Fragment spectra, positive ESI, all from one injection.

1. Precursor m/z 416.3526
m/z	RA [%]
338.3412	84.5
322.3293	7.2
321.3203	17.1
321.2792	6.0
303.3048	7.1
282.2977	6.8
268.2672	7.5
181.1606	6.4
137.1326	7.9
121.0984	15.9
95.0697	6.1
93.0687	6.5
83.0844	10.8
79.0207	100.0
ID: Best ion formula, uncertain: C27H46NO2+. Some main peaks are unassigned, so the spectrum may be mixed. RT 5.3 min.

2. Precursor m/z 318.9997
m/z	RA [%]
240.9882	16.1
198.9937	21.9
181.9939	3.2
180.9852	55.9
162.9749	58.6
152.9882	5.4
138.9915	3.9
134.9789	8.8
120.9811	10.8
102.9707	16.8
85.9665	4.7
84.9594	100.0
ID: Likely inorganic or metal-containing ion. RT 8.0 min.

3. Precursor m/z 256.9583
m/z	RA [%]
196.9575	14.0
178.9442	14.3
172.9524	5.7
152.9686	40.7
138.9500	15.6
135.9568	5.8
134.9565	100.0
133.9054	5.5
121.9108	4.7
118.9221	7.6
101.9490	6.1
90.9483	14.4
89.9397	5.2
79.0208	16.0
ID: Likely inorganic or metal-containing ion. RT 8.0 min.

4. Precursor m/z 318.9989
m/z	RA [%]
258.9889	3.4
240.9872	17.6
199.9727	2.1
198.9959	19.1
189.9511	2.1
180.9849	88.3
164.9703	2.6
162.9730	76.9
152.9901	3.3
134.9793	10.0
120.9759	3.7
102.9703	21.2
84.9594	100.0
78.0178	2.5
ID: Likely inorganic or metal-containing ion. RT 8.0 min.

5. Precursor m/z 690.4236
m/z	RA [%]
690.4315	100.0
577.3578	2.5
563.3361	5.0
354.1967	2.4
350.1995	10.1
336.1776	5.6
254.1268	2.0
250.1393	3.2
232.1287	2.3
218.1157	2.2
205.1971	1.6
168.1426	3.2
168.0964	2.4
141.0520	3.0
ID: Likely Enniatin A1, CCC(C)C1C(=O)OC(C(C)C)C(=O)N(C)C(C(C)CC)C(=O)OC(C(C)C)C(=O)N(C)C(C(C)C)C(=O)OC(C(C)C)C(=O)N1C or a close isomer (C35H61N3O9, [M+Na]+). Likely class: Peptidomimetics. RT 4.5 min.
Annotated peaks: 168.0964 C4H14N3O4+; 205.1971 C15H25+; 690.4315 C35H61N3NaO9+ precursor
Chance of each structure for C35H61N3O9 [M+Na]+: Enniatin A1, CCC(C)C1C(=O)OC(C(C)C)C(=O)N(C)C(C(C)CC)C(=O)OC(C(C)C)C(=O)N(C)C(C(C)C)C(=O)OC(C(C)C)C(=O)N1C (0.51); Enniatin G, CC(C)CC1C(=O)OC(C(C)C)C(=O)N(C)C(C(C)C)C(=O)OC(C(C)C)C(=O)N(C)C(CC(C)C)C(=O)OC(C(C)C)C(=O)N1C (0.04); Enniatin I, CCC(C)C1OC(=O)C(C(C)C)N(C)C(=O)C(C(C)C)OC(=O)C(C(C)C)N(C)C(=O)C(C(C)CC)OC(=O)C(C(C)C)N(C)C1=O (0.04); CCC(C)C1C(=O)OC(C(C)C)C(=O)N(C)C(C(C)C)C(=O)OC(C(C)C)C(=O)N(C)C(C(C)C)C(=O)OC(CC(C)C)C(=O)N1C (0.04); not listed (0.37)

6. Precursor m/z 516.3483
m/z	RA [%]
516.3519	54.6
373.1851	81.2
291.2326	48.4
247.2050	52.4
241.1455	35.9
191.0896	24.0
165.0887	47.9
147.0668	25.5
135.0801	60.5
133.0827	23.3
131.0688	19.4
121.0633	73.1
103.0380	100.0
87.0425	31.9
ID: [M+NH4]+ of C27H46O8; best candidate, uncertain: CCCCCCCCCc1ccc(OCCOCCOCCOCCOCCOCC(=O)O)cc1. RT 4.1 min.
Annotated peaks: 87.0425 C4H7O2+; 103.0380 C4H7O3+; 121.0633 C8H9O+; 131.0688 C6H11O3+; 135.0801 C9H11O+; 147.0668 C6H11O4+; 191.0896 C8H15O5+; 241.1455 C13H21O4+; 247.2050 C17H27O+; 291.2326 C19H31O2+; 373.1851 C18H29O8+; 516.3519 C27H50NO8+ precursor
Chance of each structure for C27H46O8 [M+NH4]+: CCCCCCCCCc1ccc(OCCOCCOCCOCCOCCOCC(=O)O)cc1 (0.61); CCC(C)CCC(CC)c1ccc(OCCOCCOCCOCCOCCOCC(=O)O)cc1 (0.04); not listed (0.35)

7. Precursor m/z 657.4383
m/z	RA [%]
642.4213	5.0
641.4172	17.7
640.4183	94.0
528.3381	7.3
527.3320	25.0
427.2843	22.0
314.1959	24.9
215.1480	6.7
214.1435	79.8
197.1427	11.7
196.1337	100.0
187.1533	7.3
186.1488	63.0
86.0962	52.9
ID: [M+NH4]+ of C33H57N3O9, probably Enniatin B, CC(C)C1OC(=O)C(C(C)C)N(C)C(=O)C(C(C)C)OC(=O)C(C(C)C)N(C)C(=O)C(C(C)C)OC(=O)C(C(C)C)N(C)C1=O. RT 4.3 min.
Annotated peaks: 86.0962 C5H12N+; 186.1488 C10H20NO2+; 196.1337 C11H18NO2+; 214.1435 C11H20NO3+; 427.2843 C22H39N2O6+; 640.4183 C33H58N3O9+; 641.4172 C32H57N4O9+
Chance of each structure for C33H57N3O9 [M+NH4]+: Enniatin B, CC(C)C1OC(=O)C(C(C)C)N(C)C(=O)C(C(C)C)OC(=O)C(C(C)C)N(C)C(=O)C(C(C)C)OC(=O)C(C(C)C)N(C)C1=O (0.88); not listed (0.12)

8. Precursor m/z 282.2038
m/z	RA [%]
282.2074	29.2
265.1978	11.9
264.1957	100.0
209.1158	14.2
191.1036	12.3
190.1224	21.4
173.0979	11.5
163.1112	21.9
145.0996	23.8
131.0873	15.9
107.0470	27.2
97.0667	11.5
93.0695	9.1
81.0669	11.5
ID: Best ion formula, uncertain: C16H28NO3+. A better scan would help confirm this. RT 3.1 min.
Annotated peaks: 93.0695 C7H9+; 97.0667 C6H9O+; 131.0873 C10H11+; 145.0996 C11H13+; 163.1112 C11H15O+; 209.1158 C12H17O3+; 264.1957 C16H26NO2+; 282.2074 C16H28NO3+ precursor

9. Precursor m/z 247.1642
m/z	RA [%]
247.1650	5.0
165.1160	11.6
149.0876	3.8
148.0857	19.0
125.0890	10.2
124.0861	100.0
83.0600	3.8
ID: Best ion formula, uncertain: C12H19N6+. RT 7.8 min.
Annotated peaks: 124.0861 C6H10N3+; 148.0857 C8H10N3+; 247.1650 C12H19N6+ precursor

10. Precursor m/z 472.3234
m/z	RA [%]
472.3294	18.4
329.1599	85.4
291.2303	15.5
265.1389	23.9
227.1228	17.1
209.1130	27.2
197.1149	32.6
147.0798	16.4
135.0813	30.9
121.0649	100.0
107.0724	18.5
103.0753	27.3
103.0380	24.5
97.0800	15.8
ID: Likely formula C25H42O7 ([M+NH4]+, ion C25H46NO7+). A better scan would help confirm this. RT 4.1 min.
Annotated peaks: 103.0380 C4H7O3+; 103.0753 C5H11O2+; 121.0649 C8H9O+; 135.0813 C9H11O+; 147.0798 C10H11O+; 197.1149 C11H17O3+; 291.2303 C19H31O2+; 329.1599 C16H25O7+; 472.3294 C25H46NO7+ precursor
Chance of each structure for C25H42O7 [M+NH4]+: CCCCCCCCCc1ccc(OCCOCCOCCOCCOCC(=O)O)cc1 (0.15); CCC(C)CCC(CC)c1ccc(OCCOCCOCCOCCOCC(=O)O)cc1 (0.07); CCCCCCC(C)(C)c1ccc(OCCOCCOCCOCCOCC(=O)O)cc1 (in silico) (0.04); not listed (0.74)

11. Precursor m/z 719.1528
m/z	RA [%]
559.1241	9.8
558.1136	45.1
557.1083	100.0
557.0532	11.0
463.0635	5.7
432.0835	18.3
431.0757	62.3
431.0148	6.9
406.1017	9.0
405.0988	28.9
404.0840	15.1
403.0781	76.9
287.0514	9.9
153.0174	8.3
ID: [M+H]+ of C36H30O16; a weak lead is fukugiside, O=C1c2c(O)cc(O)cc2OC(c2ccc(O)cc2)C1c1c(OC2OC(CO)C(O)C(O)C2O)cc(O)c2c(=O)cc(-c3ccc(O)c(O)c3)oc12 or something close to it. Likely class: Flavonoids. RT 2.5 min.
Annotated peaks: 153.0174 C7H5O4+; 403.0781 C23H15O7+; 431.0757 C24H15O8+; 463.0635 C24H15O10+; 557.0532 C25H17O15+; 557.1083 C30H21O11+
Chance of each structure for C36H30O16 [M+H]+: fukugiside, O=C1c2c(O)cc(O)cc2OC(c2ccc(O)cc2)C1c1c(OC2OC(CO)C(O)C(O)C2O)cc(O)c2c(=O)cc(-c3ccc(O)c(O)c3)oc12 (0.27); not listed (0.73)

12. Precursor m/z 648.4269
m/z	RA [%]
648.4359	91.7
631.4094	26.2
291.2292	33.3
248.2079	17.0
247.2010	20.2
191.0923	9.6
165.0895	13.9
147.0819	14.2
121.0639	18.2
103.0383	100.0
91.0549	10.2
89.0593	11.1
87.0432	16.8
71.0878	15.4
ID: Likely formula C33H58O11 ([M+NH4]+, ion C33H62NO11+). RT 4.1 min.
Annotated peaks: 87.0432 C4H7O2+; 89.0593 C4H9O2+; 91.0549 C7H7+; 103.0383 C4H7O3+; 121.0639 C8H9O+; 147.0819 C10H11O+; 165.0895 C10H13O2+; 191.0923 C8H15O5+; 291.2292 C19H31O2+; 631.4094 C33H59O11+; 648.4359 C33H62NO11+ precursor
Chance of each structure for C33H58O11 [M+NH4]+: CCCCCCCCCc1ccc(OCCOCCOCCOCCOCCOCCOCCOCCOCC(=O)O)cc1 (in silico) (0.12); not listed (0.88)

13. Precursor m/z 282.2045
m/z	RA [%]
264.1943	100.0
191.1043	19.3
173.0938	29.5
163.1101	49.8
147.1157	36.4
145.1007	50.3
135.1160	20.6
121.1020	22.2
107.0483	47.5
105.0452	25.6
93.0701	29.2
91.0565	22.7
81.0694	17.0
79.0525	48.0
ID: Best ion formula, uncertain: C16H28NO3+. RT 3.1 min.
Annotated peaks: 79.0525 C6H7+; 81.0694 C6H9+; 93.0701 C7H9+; 107.0483 C7H7O+; 121.1020 C9H13+; 135.1160 C10H15+; 145.1007 C11H13+; 147.1157 C11H15+; 163.1101 C11H15O+; 264.1943 C16H26NO2+

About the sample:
MS platform: Maxis II HD Bruker q-TOF
Study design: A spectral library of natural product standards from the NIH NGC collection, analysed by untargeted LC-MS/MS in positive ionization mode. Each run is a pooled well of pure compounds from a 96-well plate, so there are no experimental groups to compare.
Run type: standard
Material: (3-hydroxyphenyl)-(2,4,6-trihydroxyphenyl)methanone
Data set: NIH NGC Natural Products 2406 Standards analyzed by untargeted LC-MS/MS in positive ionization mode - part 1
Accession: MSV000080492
